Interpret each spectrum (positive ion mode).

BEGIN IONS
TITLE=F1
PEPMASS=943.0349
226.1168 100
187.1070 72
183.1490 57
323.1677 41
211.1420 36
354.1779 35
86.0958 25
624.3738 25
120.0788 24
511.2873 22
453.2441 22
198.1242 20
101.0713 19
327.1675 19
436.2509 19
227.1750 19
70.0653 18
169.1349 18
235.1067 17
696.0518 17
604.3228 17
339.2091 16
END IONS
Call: Low-mass fragments fit 101.0713 C4H9N2O+, 86.0958 C5H12N+, 70.0653 C4H8N+. No formula scored well. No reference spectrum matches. Elutes at 5.1 min.

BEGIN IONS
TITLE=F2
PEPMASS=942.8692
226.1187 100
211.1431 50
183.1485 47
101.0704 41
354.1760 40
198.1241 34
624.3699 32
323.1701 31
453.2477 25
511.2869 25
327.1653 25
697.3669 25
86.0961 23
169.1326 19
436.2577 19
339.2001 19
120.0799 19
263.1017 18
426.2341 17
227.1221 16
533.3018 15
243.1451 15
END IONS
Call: Low-mass fragments fit 101.0704 C4H9N2O+, 86.0961 C5H12N+. No formula scored well. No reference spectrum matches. Elutes at 5.2 min.

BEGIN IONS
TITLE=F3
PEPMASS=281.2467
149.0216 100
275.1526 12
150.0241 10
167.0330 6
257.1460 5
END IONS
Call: Ion formula probably C18H33O2+. This spectrum alone may not be enough to confirm it. Some main peaks are unassigned, so the spectrum may be mixed. Elutes at 6.9 min.

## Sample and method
Sample origin: Homo sapiens
Acquired on: maXis
Preparation in this study: Milk extracted with ethanol; C18 reversed-phase UPLC on a Bruker maXis Impact, positive mode LC-MS/MS.
Study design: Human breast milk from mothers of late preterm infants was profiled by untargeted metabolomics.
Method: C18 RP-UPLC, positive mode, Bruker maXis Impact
Clinical group: healthy
Material: breast milk
Extract: ethanol
Accession: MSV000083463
